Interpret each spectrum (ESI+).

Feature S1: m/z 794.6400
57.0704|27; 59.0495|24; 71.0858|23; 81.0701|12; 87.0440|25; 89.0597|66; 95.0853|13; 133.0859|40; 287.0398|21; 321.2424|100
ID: Small ions: 95.0853 C7H11+, 89.0597 C4H9O2+, 87.0440 C4H7O2+, 81.0701 C6H9+, 71.0858 C5H11+, 59.0495 C3H7O+, 57.0704 C4H9+. Possible markers: 89.0597 (polyethylene glycol unit). Retention 340 s.

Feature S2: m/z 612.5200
57.0704|25 [C4H9+]; 69.0702|26 [C5H9+]; 81.0701|39 [C6H9+]; 95.0856|44 [C7H11+]; 109.1012|30 [C8H13+]; 121.1011|25 [C9H13+]; 183.1379|99 [C11H19O2+]; 277.2165|30 [C18H29O2+]; 279.2314|100 [C18H31O2+]; 297.2415|34 [C18H33O3+]
ID: Best ion formula, uncertain: C36H70NO6+. Retention 341 s.

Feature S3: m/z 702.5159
57.0340|26 [C3H5O+]; 59.0496|100 [C3H7O+]; 83.0856|23 [C6H11+]; 87.0441|26 [C4H7O2+]; 117.0909|27 [C6H13O2+]; 125.0957|24 [C8H13O+]; 175.0970|21 [C8H15O4+]; 213.1119|38 [C11H17O4+]; 227.1276|36 [C12H19O4+]; 383.2081|34 [C20H31O7+]
ID: Best ion formula, uncertain: C38H72NO10+. Retention 343 s.

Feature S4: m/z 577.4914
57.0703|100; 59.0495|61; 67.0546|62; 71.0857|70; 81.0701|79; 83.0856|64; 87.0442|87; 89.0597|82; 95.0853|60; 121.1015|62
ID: Small ions: 121.1015 C9H13+, 95.0853 C7H11+, 89.0597 C4H9O2+, 87.0442 C4H7O2+, 83.0856 C6H11+, 81.0701 C6H9+, 71.0857 C5H11+, 67.0546 C5H7+, 59.0495 C3H7O+, 57.0703 C4H9+. Possible markers: 89.0597 (polyethylene glycol unit). Retention 344 s.

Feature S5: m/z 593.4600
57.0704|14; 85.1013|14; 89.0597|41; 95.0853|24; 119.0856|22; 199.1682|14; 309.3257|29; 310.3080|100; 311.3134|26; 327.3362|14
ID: Small ions: 119.0856 C9H11+, 95.0853 C7H11+, 89.0597 C4H9O2+, 85.1013 C6H13+, 57.0704 C4H9+. Possible markers: 89.0597 (polyethylene glycol unit). Retention 350 s.

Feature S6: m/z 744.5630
57.0705|19 [C4H9+]; 59.0495|46 [C3H7O+]; 97.1010|52 [C7H13+]; 107.0856|18 [C8H11+]; 125.0960|62 [C8H13O+]; 189.1119|58 [C9H17O4+]; 227.1282|100 [C12H19O4+]; 397.2225|41 [C21H33O7+]; 415.2326|22 [C21H35O8+]; 539.4310|22 [C32H59O6+]
ID: Best ion formula, uncertain: C41H78NO10+. Retention 360 s.

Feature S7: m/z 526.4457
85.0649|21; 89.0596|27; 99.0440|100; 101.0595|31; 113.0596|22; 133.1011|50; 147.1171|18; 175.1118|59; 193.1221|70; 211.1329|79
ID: Small ions: 147.1171 C11H15+, 133.1011 C10H13+, 89.0596 C4H9O2+. Possible markers: 89.0596 (polyethylene glycol unit). Retention 363 s.

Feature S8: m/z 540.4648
85.0648|30 [C5H9O+]; 99.0440|100 [C5H7O2+]; 101.0597|42 [C5H9O2+]; 113.0596|36 [C6H9O2+]; 129.0546|17 [C6H9O3+]; 133.1010|41 [C10H13+]; 147.1166|16 [C11H15+]; 175.1118|48 [C12H15O+]; 193.1221|70 [C12H17O2+]; 211.1327|83 [C12H19O3+]
ID: Best ion formula, uncertain: C32H62NO5+. Retention 371 s.

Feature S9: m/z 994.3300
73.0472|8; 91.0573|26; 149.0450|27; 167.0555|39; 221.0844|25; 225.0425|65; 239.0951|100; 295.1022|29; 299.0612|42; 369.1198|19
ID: Likely siloxane background ion. Retention 384 s.

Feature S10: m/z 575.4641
55.9980|6; 57.0703|12 [C4H9+]; 59.0496|40 [C3H7O+]; 87.0442|8 [C4H7O2+]; 89.0598|11; 312.3592|7; 319.2238|75 [C18H32NaO3+]; 575.4633|100 [C34H64NaO5+ (precursor)]
ID: Likely formula C34H64O5 ([M+Na]+, ion C34H64NaO5+). Another ion of the same compound would help confirm this. Retention 385 s.

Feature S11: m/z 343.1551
87.0443|4; 89.0597|26; 105.0335|62 [C7H5O+]; 107.9668|15; 132.0444|10; 133.0859|12; 163.0753|100 [C10H11O2+]; 164.0791|5; 327.2015|9
ID: [M+H]+ of C20H22O5; best candidate, uncertain: Di(propylene glycol) dibenzoate, CC(COCC(C)OC(=O)c1ccccc1)OC(=O)c1ccccc1. Class: Benzene and substituted derivatives. Retention 386 s.
Structure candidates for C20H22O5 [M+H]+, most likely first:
- 58% Di(propylene glycol) dibenzoate, CC(COCC(C)OC(=O)c1ccccc1)OC(=O)c1ccccc1
- 11% 2-(2-benzoyloxypropoxy)propyl benzoate, CC(COC(=O)c1ccccc1)OCC(C)OC(=O)c1ccccc1
- 10% 3-(3-benzoyloxypropoxy)propyl benzoate, O=C(OCCCOCCCOC(=O)c1ccccc1)c1ccccc1
- 9% 2-(1-benzoyloxypropan-2-yloxy)propyl benzoate, CC(COC(=O)c1ccccc1)OC(C)COC(=O)c1ccccc1
- 12% none of these

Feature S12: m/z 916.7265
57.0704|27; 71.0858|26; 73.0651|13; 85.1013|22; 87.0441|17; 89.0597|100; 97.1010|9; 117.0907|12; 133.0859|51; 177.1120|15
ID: Small ions: 97.1010 C7H13+, 89.0597 C4H9O2+, 87.0441 C4H7O2+, 85.1013 C6H13+, 73.0651 C4H9O+, 71.0858 C5H11+, 57.0704 C4H9+. Possible markers: 89.0597 (polyethylene glycol unit). Retention 394 s.

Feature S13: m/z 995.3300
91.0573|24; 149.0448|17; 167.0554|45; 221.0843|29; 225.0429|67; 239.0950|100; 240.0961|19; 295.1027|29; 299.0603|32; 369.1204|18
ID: Likely siloxane background ion. Retention 395 s.

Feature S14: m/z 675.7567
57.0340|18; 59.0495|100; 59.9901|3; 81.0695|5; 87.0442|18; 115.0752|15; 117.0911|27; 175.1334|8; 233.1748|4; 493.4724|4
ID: Small ions: 87.0442 C4H7O2+, 59.0495 C3H7O+, 57.0340 C3H5O+. Retention 402 s.

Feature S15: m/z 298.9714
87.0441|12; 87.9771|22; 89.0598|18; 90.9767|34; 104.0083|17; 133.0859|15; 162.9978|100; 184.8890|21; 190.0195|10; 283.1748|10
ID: Small ions: 89.0598 C4H9O2+, 87.0441 C4H7O2+. Possible markers: 89.0598 (polyethylene glycol unit). Retention 403 s.

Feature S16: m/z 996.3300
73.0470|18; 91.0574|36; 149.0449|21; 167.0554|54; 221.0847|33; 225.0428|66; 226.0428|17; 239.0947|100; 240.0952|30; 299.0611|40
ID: Likely siloxane background ion. Retention 406 s.

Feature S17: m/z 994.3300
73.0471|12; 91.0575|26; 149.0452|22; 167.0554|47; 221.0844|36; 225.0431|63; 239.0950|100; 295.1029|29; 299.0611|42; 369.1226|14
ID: Likely siloxane background ion. Retention 407 s.

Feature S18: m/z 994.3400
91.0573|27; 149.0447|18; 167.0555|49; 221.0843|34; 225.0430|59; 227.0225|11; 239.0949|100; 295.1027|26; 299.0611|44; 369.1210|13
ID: Likely siloxane background ion. Retention 428 s.

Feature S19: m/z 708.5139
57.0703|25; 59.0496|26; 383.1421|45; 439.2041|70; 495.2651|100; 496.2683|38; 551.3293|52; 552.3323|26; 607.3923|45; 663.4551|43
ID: Precursor loses C2H7N to 663.4551. Small ions: 59.0496 C3H7O+, 57.0703 C4H9+. Retention 430 s.

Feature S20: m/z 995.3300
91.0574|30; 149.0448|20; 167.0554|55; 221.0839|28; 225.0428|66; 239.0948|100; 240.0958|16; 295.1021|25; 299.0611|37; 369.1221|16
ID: Likely siloxane background ion. Retention 449 s.

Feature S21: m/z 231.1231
87.9770|23; 90.9767|20; 104.0082|28; 148.0867|19 [C8H10N3+]; 149.0710|33 [C8H9N2O+]; 150.0657|19 [C7H8N3O+]; 162.9977|40; 189.1135|20 [C10H13N4+]; 190.0972|33 [C10H12N3O+]; 231.1231|100 [C12H15N4O+ (precursor)]
ID: Composition C12H15N4O+; not identified further. A better scan would help confirm this. Retention 453 s.

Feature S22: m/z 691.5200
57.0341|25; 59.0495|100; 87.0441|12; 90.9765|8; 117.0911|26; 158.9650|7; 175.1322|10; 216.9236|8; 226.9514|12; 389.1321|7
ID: Small ions: 87.0441 C4H7O2+, 59.0495 C3H7O+, 57.0341 C3H5O+. Retention 458 s.

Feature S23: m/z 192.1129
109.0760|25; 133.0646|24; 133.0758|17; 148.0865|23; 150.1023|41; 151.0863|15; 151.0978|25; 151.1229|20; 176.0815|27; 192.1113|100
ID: Precursor loses C2H2O to 150.1023. Small ions: 148.0865 C8H10N3+, 133.0758 C8H9N2+, 109.0760 C6H9N2+. Retention 461 s.

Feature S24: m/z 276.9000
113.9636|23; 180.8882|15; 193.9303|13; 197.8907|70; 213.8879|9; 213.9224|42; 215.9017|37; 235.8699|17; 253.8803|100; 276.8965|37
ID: Likely inorganic or metal-containing ion. Retention 471 s.

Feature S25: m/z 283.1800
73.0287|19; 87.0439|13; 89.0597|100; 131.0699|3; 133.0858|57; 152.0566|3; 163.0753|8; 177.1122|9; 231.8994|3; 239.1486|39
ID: Small ions: 89.0597 C4H9O2+, 73.0287 C3H5O2+. Possible markers: 89.0597 (polyethylene glycol unit). Retention 514 s.

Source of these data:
Organism or sample type: Homo sapiens
Mass spectrometer: Q Exactive
Study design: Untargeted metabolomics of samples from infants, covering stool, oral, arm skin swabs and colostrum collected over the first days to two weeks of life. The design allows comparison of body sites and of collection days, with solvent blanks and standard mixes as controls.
Sample metadata: extract: ethanol-water (9:1); time: day 7; material: oral cavity swab; method: C18 reverse phase, positive ESI, Q Exactive
Accession: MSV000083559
